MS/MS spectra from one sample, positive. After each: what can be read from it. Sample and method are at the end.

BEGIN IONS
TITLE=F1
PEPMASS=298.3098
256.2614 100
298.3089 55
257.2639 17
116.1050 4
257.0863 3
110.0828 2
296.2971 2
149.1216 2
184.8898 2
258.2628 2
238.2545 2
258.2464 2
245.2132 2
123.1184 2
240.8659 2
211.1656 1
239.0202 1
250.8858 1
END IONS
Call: Tentatively N-ethylheptadecanamide, CCCCCCCCCCCCCCCCC(=O)NCC or a related isomer (C19H39NO, [M+H]+). Class: Fatty Acyls. This scan alone may not settle the call. Estimated probability 0.50. It comes off at 476 s.
Assigned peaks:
  298.3089 C19H40NO+ precursor
  256.2614 C16H34NO+ (loss of C3H6)

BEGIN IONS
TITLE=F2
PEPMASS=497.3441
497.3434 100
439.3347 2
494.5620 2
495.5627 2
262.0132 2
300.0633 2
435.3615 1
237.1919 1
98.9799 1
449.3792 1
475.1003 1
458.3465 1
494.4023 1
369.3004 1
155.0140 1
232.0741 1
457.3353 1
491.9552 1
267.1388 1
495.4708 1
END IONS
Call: Ion formula probably C28H49O7+. This scan alone may not settle the call. It comes off at 482 s.

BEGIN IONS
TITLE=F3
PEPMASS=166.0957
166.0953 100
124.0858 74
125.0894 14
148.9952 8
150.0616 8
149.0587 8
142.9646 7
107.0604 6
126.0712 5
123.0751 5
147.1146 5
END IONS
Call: Ion formula probably C6H13N3NaO+. This scan alone may not settle the call. It comes off at 484 s.

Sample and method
Sample origin: Homo sapiens
Mass spectrometer: maXis
Study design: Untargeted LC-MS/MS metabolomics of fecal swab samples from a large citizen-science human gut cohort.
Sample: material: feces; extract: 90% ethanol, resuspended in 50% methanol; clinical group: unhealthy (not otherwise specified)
Title: AmericanGut3K dataset
